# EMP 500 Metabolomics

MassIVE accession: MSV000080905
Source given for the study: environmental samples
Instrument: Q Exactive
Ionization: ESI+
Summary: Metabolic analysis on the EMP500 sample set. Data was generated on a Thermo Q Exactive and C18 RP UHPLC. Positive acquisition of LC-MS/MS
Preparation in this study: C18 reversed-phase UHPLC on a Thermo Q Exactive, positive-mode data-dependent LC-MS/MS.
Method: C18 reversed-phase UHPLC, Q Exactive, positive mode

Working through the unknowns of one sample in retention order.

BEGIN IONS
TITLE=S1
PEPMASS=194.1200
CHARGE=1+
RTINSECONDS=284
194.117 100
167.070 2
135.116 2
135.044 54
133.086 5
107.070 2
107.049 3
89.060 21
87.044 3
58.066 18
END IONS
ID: Likely formula C11H15NO2 ([M+H]+, ion C11H16NO2+). (p = 0.82).
Peak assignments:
- 58.066 C3H8N+ loss of C8H8O2
- 87.044 C4H7O2+ loss of C7H9N
- 107.049 C7H7O+ loss of C4H9NO
- 135.044 C8H7O2+ loss of C3H9N
- 135.116 C10H15+ loss of CHNO2
- 194.117 precursor
Candidates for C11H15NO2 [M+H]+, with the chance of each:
- Butyl 4-aminobenzoate, CCCCOC(=O)c1ccc(N)cc1, p=20%
- pentyl pyridine-4-carboxylate, CCCCCOC(=O)c1ccncc1, p=4%
- other, p=76%

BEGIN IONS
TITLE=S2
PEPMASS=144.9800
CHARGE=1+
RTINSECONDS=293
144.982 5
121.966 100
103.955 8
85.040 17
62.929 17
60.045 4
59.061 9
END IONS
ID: No formula scored well. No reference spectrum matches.

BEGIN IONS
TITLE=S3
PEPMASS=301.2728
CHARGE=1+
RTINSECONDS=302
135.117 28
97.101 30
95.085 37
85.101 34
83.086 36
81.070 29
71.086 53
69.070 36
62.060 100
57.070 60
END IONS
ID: Likely formula C18H36O3 ([M+H]+, ion C18H37O3+). Likely class: Fatty Acyls. (p = 0.97).
Peak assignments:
- 57.070 C4H9+
- 69.070 C5H9+
- 71.086 C5H11+
- 81.070 C6H9+
- 83.086 C6H11+
- 85.101 C6H13+
- 95.085 C7H11+
- 97.101 C7H13+
- 135.117 C10H15+ loss of C8H22O3
Candidates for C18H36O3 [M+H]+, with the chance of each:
- 18-hydroxyoctadecanoic acid, O=C(O)CCCCCCCCCCCCCCCCCO, p=13%
- 10(S)-Hydroxyoctadecanoic acid, CCCCCCCCC(O)CCCCCCCCC(=O)O, p=7%
- other, p=80%

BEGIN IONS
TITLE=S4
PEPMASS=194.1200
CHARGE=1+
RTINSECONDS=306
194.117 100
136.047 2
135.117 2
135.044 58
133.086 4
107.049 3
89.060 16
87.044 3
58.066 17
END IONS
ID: Likely formula C11H15NO2 ([M+H]+, ion C11H16NO2+). (p = 0.83).
Peak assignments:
- 58.066 C3H8N+ loss of C8H8O2
- 87.044 C4H7O2+ loss of C7H9N
- 107.049 C7H7O+ loss of C4H9NO
- 135.044 C8H7O2+ loss of C3H9N
- 194.117 precursor
Candidates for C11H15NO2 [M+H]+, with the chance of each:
- Butyl 4-aminobenzoate, CCCCOC(=O)c1ccc(N)cc1, p=20%
- pentyl pyridine-4-carboxylate, CCCCCOC(=O)c1ccncc1, p=4%
- other, p=76%

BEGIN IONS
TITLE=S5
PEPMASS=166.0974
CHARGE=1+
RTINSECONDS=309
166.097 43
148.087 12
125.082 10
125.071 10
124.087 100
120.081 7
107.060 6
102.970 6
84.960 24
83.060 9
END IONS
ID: Likely formula C8H11N3O ([M+H]+, ion C8H12N3O+). (p = 0.86).
Peak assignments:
- 83.060 C4H7N2+ loss of C4H5NO
- 107.060 C6H7N2+ loss of C2H5NO
- 124.087 C6H10N3+ loss of C2H2O
- 125.071 C6H9N2O+ loss of C2H3N
- 148.087 C8H10N3+ loss of H2O
- 166.097 precursor
Candidates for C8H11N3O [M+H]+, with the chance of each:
- N-(2,4-diaminophenyl)acetamide, CC(=O)Nc1ccc(N)cc1N, p=8%
- CC(=O)Nc1cnc(C)nc1C (in silico), p=5%
- N-(2,5-dimethylpyrimidin-4-yl)acetamide, CC(=O)Nc1nc(C)ncc1C (in silico), p=3%
- other, p=84%

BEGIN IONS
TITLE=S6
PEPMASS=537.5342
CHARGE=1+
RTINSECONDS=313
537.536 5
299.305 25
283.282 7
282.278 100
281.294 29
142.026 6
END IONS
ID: Tentatively N-[2-(hexadecanoylamino)ethyl]hexadecanamide, CCCCCCCCCCCCCCCC(=O)NCCNC(=O)CCCCCCCCCCCCCCC or a related isomer (C34H68N2O2, [M+H]+). Likely class: Fatty Acyls. (p = 0.68).
Peak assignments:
- 281.294 C18H37N2+
- 282.278 C18H36NO+
- 299.305 C18H39N2O+
- 537.536 precursor
Candidates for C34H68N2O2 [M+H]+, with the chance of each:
- N-[2-(hexadecanoylamino)ethyl]hexadecanamide, CCCCCCCCCCCCCCCC(=O)NCCNC(=O)CCCCCCCCCCCCCCC, p=68%
- other, p=32%

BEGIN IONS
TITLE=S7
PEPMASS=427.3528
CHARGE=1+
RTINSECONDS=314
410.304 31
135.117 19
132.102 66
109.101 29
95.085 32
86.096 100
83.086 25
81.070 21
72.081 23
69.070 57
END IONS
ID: Likely formula C24H46N2O4 ([M+H]+, ion C24H47N2O4+). Likely class: Carboxylic acids and derivatives. (p = 0.78).
Peak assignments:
- 69.070 C5H9+
- 72.081 C4H10N+
- 81.070 C6H9+
- 83.086 C6H11+
- 86.096 C5H12N+
- 95.085 C7H11+
- 109.101 C8H13+
- 132.102 C6H14NO2+
- 135.117 C10H15+
Candidates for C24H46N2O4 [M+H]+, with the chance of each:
- CCCCCCCCCCCCCCCC(=O)NCC(=O)NC(CC(C)C)C(=O)O (in silico), p=11%
- other, p=89%

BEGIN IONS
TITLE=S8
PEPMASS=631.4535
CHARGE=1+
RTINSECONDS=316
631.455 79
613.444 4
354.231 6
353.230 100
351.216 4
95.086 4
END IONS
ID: Tentative composition C36H64NaO7+. This scan alone may not settle the call. (p = 0.62).
Peak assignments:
- 353.230 C18H34NaO5+
- 613.444 C36H62NaO6+ loss of H2O
- 631.455 precursor

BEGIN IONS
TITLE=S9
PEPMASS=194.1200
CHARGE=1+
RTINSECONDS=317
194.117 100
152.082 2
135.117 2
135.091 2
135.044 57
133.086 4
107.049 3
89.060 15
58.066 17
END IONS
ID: Likely formula C11H15NO2 ([M+H]+, ion C11H16NO2+). (p = 0.82).
Peak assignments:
- 58.066 C3H8N+ loss of C8H8O2
- 107.049 C7H7O+ loss of C4H9NO
- 135.044 C8H7O2+ loss of C3H9N
- 194.117 precursor
Candidates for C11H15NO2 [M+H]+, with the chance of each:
- Butyl 4-aminobenzoate, CCCCOC(=O)c1ccc(N)cc1, p=20%
- pentyl pyridine-4-carboxylate, CCCCCOC(=O)c1ccncc1, p=4%
- other, p=76%

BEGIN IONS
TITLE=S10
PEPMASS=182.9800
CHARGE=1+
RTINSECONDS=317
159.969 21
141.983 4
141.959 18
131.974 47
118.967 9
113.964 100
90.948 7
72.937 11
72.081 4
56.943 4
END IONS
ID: Likely inorganic or metal-containing ion. (p = 0.80)

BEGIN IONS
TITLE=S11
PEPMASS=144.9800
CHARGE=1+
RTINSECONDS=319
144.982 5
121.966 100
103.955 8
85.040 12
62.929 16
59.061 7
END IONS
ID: Likely inorganic or metal-containing ion. This scan alone may not settle the call. (p = 0.72)

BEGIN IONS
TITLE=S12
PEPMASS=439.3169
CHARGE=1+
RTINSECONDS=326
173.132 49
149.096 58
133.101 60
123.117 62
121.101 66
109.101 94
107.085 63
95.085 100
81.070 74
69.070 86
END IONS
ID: Low-mass fragments fit 173.132 C13H17+, 149.096 C10H13O+, 133.101 C10H13+, 123.117 C9H15+, 121.101 C9H13+, 109.101 C8H13+, 107.085 C8H11+, 95.085 C7H11+, 81.070 C6H9+, 69.070 C5H9+. Tentative formulas, best first: C24H43N2O5+ (96% of fragment height); C22H48O6P+ (96% of fragment height). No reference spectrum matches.

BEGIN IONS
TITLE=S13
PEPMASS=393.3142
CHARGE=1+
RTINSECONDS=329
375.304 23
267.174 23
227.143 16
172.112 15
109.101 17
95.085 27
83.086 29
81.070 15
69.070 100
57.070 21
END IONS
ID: Composition C28H41O+; not identified further. This scan alone may not settle the call. (p = 0.94).
Peak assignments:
- 57.070 C4H9+
- 69.070 C5H9+
- 81.070 C6H9+
- 83.086 C6H11+
- 95.085 C7H11+
- 109.101 C8H13+
- 227.143 C16H19O+ loss of C12H22
- 267.174 C19H23O+ loss of C9H18
- 375.304 C28H39+ loss of H2O

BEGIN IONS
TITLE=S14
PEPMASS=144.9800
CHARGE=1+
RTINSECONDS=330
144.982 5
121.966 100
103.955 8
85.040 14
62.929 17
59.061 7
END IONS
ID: Likely inorganic or metal-containing ion. This scan alone may not settle the call. (p = 0.71)

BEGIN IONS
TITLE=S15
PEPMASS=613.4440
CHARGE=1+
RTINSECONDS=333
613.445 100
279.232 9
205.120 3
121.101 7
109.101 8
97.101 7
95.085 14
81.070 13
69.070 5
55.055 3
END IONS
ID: Likely formula C36H62O6 ([M+Na]+, ion C36H62NaO6+). (p = 0.74).
Peak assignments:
- 55.055 C4H7+
- 69.070 C5H9+
- 81.070 C6H9+
- 95.085 C7H11+
- 97.101 C7H13+
- 109.101 C8H13+
- 121.101 C9H13+
- 205.120 C11H18NaO2+
- 279.232 C18H31O2+
- 613.445 precursor

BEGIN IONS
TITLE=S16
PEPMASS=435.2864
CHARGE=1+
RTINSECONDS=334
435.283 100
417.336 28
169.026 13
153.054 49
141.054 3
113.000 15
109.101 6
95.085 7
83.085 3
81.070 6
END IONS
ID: Low-mass fragments fit 109.101 C8H13+, 95.085 C7H11+, 83.085 C6H11+, 81.070 C6H9+. No formula scored well. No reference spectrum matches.

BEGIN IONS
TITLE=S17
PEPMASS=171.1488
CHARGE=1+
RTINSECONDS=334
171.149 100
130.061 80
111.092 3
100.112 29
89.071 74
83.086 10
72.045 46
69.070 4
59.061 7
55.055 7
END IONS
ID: Likely formula C9H18N2O ([M+H]+, ion C9H19N2O+). (p = 0.92).
Peak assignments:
- 55.055 C4H7+ loss of C5H12N2O
- 59.061 C2H7N2+ loss of C7H12O
- 69.070 C5H9+ loss of C4H10N2O
- 72.045 C3H6NO+ loss of C6H13N
- 83.086 C6H11+ loss of C3H8N2O
- 89.071 C3H9N2O+ loss of C6H10
- 100.112 C6H14N+ loss of C3H5NO
- 111.092 C6H11N2+ loss of C3H8O
- 171.149 precursor

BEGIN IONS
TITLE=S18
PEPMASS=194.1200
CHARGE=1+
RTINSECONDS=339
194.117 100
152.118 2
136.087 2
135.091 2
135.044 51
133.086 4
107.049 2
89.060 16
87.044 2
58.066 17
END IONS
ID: Likely formula C11H15NO2 ([M+H]+, ion C11H16NO2+). (p = 0.89).
Peak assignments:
- 58.066 C3H8N+ loss of C8H8O2
- 107.049 C7H7O+ loss of C4H9NO
- 135.044 C8H7O2+ loss of C3H9N
- 194.117 precursor

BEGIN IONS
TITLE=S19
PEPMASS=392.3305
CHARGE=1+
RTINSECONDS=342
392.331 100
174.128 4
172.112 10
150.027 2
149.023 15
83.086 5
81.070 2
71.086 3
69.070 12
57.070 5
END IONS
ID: Low-mass fragments fit 174.128 C12H16N+, 172.112 C12H14N+, 83.086 C6H11+, 81.070 C6H9+, 71.086 C5H11+, 69.070 C5H9+, 57.070 C4H9+. No formula scored well. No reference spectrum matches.

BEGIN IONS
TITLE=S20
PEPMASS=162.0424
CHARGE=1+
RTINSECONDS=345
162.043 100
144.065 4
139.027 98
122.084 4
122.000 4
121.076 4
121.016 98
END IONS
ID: Likely calcium adduct ion: CaC2H10N4O2+. (p = 0.67)

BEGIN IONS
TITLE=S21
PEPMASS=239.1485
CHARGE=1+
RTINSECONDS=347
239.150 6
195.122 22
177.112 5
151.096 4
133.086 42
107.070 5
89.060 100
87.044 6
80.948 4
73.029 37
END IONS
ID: Likely pentaethylene glycol, OCCOCCOCCOCCOCCO (C10H22O6, [M+H]+). Likely class: Organooxygen compounds. (p = 0.88).
Peak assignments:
- 73.029 C3H5O2+ loss of C7H18O4
- 87.044 C4H7O2+ loss of C6H16O4
- 89.060 C4H9O2+ from *CCOCCO
- 107.070 C4H11O3+ from *OCCOCCO
- 133.086 C6H13O3+ from *CCOCCOCCO
- 151.096 C6H15O4+ from *OCCOCCOCCO
- 177.112 C8H17O4+ from *CCOCCOCCOCCO
- 195.122 C8H19O5+ loss of C2H4O
- 239.150 precursor
Candidates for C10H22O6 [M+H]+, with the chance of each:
- pentaethylene glycol, OCCOCCOCCOCCOCCO, p=88%
- other, p=12%

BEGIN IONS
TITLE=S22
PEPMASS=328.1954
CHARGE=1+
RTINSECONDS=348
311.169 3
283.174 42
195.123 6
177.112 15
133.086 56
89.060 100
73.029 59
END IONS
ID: Likely O=COCCOCCOCCOCCOCCOCCO (C13H26O8, [M+NH4]+). Likely class: Carboxylic acids and derivatives. (p = 0.75).
Peak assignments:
- 73.029 C3H5O2+
- 89.060 C4H9O2+ from *CCOCCO
- 133.086 C6H13O3+ from *CCOCCOCCO
- 177.112 C8H17O4+ from *CCOCCOCCOCCO
- 195.123 C8H19O5+ loss of C5H11NO3
- 283.174 C12H27O7+ loss of CH3NO
Candidates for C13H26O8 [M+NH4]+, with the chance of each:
- O=COCCOCCOCCOCCOCCOCCO, p=75%
- other, p=25%

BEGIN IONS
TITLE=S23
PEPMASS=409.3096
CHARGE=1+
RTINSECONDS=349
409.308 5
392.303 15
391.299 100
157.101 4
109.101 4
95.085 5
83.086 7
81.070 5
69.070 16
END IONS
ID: Tentative composition C28H41O2+. This scan alone may not settle the call. (p = 0.78).
Peak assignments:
- 69.070 C5H9+
- 81.070 C6H9+
- 83.086 C6H11+
- 95.085 C7H11+
- 109.101 C8H13+
- 157.101 C12H13+
- 391.299 C28H39O+ loss of H2O
- 409.308 precursor

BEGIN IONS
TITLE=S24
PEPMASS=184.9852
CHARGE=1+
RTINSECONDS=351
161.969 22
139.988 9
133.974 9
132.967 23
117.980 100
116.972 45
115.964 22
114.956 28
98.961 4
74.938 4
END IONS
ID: Likely inorganic or metal-containing ion. (p = 0.80)

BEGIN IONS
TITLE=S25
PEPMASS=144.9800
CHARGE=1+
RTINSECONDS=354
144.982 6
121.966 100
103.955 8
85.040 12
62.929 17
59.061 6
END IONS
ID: Likely inorganic or metal-containing ion. This scan alone may not settle the call. (p = 0.74)

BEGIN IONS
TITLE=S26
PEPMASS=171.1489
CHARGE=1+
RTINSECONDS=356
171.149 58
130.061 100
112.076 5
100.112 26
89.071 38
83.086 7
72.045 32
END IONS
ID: Likely formula C9H18N2O ([M+H]+, ion C9H19N2O+).

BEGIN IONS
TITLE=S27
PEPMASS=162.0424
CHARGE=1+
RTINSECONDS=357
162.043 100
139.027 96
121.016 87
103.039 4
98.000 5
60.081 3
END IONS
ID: Likely calcium adduct ion: CaC2H10N4O2+. (p = 0.67)

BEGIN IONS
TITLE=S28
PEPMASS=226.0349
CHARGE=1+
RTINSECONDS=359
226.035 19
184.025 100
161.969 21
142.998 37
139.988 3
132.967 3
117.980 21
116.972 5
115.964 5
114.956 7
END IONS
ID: Likely inorganic or metal-containing ion. This scan alone may not settle the call. (p = 0.78)

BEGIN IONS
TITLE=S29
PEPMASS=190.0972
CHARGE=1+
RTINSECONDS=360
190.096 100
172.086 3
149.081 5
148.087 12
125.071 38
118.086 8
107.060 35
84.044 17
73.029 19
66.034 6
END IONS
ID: Likely formula C10H11N3O ([M+H]+, ion C10H12N3O+). (p = 0.71).
Peak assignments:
- 66.034 C4H4N+ loss of C6H8N2O
- 84.044 C4H6NO+ loss of C6H6N2
- 107.060 C6H7N2+ loss of C4H5NO
- 125.071 C6H9N2O+ loss of C4H3N
- 148.087 C8H10N3+ loss of C2H2O
- 190.096 precursor
Candidates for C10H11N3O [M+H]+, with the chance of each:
- Cc1cc(C)n2c(=O)cc(C)nc2n1 (in silico), p=12%
- other, p=88%

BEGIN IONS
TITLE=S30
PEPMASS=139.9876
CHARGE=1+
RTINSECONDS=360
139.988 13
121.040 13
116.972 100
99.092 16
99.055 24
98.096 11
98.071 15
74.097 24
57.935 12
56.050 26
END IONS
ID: Likely nickel adduct ion: NiC4H6N2+. (p = 0.60)

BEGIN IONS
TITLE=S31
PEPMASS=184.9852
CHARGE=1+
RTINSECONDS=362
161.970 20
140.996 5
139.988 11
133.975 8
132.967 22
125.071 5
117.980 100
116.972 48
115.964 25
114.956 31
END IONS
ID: Likely inorganic or metal-containing ion. (p = 0.80)

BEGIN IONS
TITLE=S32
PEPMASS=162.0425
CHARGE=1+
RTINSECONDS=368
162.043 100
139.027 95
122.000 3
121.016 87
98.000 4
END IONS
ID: Composition C6H9KN3+; not identified further. Another ion of the same compound would help confirm this.

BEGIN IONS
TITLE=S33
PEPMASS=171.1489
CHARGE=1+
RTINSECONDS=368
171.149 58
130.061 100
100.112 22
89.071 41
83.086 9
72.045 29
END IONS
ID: Likely formula C9H18N2O ([M+H]+, ion C9H19N2O+).

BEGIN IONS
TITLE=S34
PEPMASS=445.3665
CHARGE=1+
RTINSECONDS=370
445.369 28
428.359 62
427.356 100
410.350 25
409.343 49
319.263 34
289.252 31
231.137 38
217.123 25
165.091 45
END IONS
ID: Tentative composition C29H49O3+. (p = 0.71).
Peak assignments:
- 165.091 C10H13O2+
- 217.123 C14H17O2+
- 231.137 C15H19O2+
- 289.252 C20H33O+ loss of C9H16O2
- 319.263 C21H35O2+ loss of C8H14O
- 427.356 C29H47O2+ loss of H2O
- 445.369 precursor
